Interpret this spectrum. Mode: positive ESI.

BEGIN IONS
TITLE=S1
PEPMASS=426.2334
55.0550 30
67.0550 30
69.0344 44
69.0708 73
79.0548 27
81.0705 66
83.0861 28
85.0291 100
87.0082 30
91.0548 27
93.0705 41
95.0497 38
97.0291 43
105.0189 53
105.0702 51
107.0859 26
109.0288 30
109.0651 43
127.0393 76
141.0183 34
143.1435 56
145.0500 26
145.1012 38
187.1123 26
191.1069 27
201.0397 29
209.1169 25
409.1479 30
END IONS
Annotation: Best ion formula, uncertain: C18H36NO10+. (p = 0.89). CE 27.5.
Peak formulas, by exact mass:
- m/z 55.0550 C4H7+
- m/z 67.0550 C5H7+
- m/z 69.0344 C4H5O+
- m/z 69.0708 C5H9+
- m/z 79.0548 C6H7+
- m/z 81.0705 C6H9+
- m/z 83.0861 C6H11+
- m/z 85.0291 C4H5O2+
- m/z 87.0082 C3H3O3+
- m/z 91.0548 C7H7+
- m/z 93.0705 C7H9+
- m/z 95.0497 C6H7O+
- m/z 97.0291 C5H5O2+
- m/z 105.0189 C3H5O4+
- m/z 105.0702 C8H9+
- m/z 107.0859 C8H11+
- m/z 109.0288 C6H5O2+
- m/z 109.0651 C7H9O+
- m/z 127.0393 C6H7O3+
- m/z 141.0183 C6H5O4+
- m/z 143.1435 C9H19O+
- m/z 145.0500 C6H9O4+
- m/z 145.1012 C11H13+
- m/z 187.1123 C13H15O+
- m/z 191.1069 C12H15O2+
- m/z 201.0397 C8H9O6+
- m/z 209.1169 C12H17O3+

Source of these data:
Study organism: Platycodon grandiflorus
MS platform: Q Exactive
Data set: Reference metabolome of Platycodon grandiflorus, several tissues, redundant spectra removed
